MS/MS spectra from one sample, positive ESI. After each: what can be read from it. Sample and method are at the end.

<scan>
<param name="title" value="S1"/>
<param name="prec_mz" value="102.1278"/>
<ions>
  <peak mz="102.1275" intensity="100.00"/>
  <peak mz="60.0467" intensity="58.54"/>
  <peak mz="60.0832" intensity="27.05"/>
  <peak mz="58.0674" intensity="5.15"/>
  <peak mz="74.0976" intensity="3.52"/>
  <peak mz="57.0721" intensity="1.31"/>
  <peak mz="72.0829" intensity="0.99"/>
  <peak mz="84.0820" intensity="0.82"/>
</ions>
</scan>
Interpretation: Best ion formula, uncertain: C6H16N+. Eluted at 610 s.

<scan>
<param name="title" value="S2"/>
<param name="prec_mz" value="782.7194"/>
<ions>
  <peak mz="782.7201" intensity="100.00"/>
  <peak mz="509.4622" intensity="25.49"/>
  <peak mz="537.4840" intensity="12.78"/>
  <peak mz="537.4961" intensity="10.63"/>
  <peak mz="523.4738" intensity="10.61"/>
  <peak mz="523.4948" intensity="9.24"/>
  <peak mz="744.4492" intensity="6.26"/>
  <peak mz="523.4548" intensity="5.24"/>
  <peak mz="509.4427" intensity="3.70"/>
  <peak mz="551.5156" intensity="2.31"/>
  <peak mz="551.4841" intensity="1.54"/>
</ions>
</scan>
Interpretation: The ion is C48H96NO6+. Eluted at 612 s.

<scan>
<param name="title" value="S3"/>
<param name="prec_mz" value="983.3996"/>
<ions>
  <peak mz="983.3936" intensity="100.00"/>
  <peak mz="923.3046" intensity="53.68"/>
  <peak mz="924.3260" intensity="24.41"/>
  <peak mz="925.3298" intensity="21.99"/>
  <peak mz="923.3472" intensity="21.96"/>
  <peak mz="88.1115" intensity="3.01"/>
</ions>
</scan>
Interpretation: Mass differences fit C3H9N to 924.3260. Fragments with one fitting formula: 88.1115 C5H14N+. Eluted at 629 s.

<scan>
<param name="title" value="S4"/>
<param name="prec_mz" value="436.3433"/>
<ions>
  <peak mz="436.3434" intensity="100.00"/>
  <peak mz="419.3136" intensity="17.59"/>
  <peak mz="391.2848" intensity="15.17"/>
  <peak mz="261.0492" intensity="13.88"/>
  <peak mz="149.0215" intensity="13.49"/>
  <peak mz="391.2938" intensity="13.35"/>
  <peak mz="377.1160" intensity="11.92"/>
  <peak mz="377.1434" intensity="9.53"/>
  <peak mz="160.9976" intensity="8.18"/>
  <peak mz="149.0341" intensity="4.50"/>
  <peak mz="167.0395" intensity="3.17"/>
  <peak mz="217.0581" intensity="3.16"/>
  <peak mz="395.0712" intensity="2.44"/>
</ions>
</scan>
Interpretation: The ion is C26H46NO4+. This scan alone may not settle the call. Eluted at 638 s.

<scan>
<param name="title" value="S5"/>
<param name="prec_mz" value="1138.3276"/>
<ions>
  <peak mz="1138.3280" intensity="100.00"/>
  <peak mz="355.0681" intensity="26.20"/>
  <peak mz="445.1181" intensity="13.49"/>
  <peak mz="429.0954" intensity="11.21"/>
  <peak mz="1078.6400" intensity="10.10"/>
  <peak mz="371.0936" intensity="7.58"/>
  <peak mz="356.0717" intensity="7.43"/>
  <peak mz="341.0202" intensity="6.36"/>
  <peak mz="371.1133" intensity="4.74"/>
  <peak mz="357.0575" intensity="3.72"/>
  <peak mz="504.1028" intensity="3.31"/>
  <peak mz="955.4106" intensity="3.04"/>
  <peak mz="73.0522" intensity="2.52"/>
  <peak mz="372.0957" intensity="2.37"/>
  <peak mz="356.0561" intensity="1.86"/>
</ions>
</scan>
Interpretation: Reads as siloxane background ion. Eluted at 640 s.

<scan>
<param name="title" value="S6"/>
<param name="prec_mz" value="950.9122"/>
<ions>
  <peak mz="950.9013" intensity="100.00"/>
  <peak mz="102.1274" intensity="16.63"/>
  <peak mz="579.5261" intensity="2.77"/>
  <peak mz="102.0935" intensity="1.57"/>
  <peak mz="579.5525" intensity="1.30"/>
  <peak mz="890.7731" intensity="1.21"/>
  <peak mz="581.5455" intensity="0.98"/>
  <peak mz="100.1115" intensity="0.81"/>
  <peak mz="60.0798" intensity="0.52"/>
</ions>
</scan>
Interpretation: Best ion formula, uncertain: C60H120NO6+. Eluted at 654 s.
Peak formulas, by exact mass: m/z 581.5455 C37H73O4+; m/z 950.9013 C60H120NO6+ (precursor)

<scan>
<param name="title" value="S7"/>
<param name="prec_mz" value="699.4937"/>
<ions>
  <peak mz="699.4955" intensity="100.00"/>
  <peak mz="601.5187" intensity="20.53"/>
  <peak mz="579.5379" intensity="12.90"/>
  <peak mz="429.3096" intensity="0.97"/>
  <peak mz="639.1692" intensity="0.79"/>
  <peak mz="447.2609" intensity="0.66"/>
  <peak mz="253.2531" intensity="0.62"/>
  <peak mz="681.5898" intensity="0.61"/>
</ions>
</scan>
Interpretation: A weak lead: PA 34:0, C37H73O8P, [M+Na]+. Eluted at 673 s.
Peak formulas, by exact mass: m/z 579.5379 C35H72NaO4+; m/z 601.5187 C37H70NaO4+ (loss of H3PO4); m/z 699.4955 C37H73NaO8P+ (precursor)

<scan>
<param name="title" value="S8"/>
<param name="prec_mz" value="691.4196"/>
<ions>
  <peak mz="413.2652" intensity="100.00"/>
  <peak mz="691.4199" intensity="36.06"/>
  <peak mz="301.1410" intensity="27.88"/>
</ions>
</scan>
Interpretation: The ion is C40H60NaO8+. This scan alone may not settle the call. Eluted at 692 s.

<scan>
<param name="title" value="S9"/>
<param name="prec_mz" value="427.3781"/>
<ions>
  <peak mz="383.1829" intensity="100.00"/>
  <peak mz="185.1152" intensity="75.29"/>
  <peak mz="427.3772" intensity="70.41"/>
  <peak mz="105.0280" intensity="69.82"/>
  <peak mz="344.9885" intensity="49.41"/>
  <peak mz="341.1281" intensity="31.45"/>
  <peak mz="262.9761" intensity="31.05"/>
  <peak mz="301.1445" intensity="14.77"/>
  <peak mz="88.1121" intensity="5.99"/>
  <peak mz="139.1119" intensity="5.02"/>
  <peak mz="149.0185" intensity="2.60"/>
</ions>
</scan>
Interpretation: The ion is C26H51O4+. Eluted at 698 s.

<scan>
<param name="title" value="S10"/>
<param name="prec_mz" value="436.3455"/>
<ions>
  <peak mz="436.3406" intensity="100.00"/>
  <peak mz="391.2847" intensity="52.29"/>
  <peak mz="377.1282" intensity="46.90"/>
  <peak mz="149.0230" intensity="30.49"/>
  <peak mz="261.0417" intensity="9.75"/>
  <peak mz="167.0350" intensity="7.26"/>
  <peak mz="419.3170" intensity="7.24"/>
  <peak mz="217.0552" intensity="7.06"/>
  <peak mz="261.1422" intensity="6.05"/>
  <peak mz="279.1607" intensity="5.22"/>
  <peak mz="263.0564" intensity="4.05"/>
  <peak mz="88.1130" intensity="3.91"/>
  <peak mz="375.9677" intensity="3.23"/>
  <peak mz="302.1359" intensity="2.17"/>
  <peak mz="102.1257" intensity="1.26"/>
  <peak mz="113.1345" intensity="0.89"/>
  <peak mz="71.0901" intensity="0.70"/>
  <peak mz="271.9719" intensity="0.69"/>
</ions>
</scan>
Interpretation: Ion C26H46NO4+, likely [M+NH4]+ of C26H42O4; structure open. Class: Benzene and substituted derivatives. This scan alone may not settle the call. Eluted at 720 s.
Peak formulas, by exact mass: m/z 149.0230 C8H5O3+; m/z 167.0350 C8H7O4+; m/z 279.1607 C16H23O4+; m/z 391.2847 C24H39O4+ (loss of C2H7N); m/z 419.3170 C26H43O4+ (loss of NH3); m/z 436.3406 C26H46NO4+ (precursor)

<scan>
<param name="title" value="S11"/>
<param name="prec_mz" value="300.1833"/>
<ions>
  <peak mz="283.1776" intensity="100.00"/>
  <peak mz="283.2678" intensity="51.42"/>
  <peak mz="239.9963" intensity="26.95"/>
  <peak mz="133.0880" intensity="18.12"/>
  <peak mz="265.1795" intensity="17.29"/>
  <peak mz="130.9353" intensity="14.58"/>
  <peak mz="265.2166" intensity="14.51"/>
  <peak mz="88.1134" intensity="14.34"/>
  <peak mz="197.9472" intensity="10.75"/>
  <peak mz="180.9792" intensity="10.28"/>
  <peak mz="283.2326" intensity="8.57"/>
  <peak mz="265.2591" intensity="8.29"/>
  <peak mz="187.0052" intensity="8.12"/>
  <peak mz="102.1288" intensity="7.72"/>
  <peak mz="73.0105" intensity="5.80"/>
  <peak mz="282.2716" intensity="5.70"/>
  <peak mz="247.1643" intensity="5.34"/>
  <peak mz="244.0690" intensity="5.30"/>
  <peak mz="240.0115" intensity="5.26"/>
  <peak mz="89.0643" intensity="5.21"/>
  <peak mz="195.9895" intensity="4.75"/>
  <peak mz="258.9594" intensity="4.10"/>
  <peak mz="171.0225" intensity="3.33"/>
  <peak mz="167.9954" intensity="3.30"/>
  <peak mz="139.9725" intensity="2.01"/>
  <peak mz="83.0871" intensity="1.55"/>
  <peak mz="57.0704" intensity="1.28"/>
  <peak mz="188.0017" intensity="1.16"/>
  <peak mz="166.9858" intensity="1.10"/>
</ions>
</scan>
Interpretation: Best ion formula, uncertain: C15H26NO5+. This scan alone may not settle the call. Eluted at 748 s.

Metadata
Species: Mus musculus
Material: lipid standards
Run type: standard
Strain: C57BL/6
Title: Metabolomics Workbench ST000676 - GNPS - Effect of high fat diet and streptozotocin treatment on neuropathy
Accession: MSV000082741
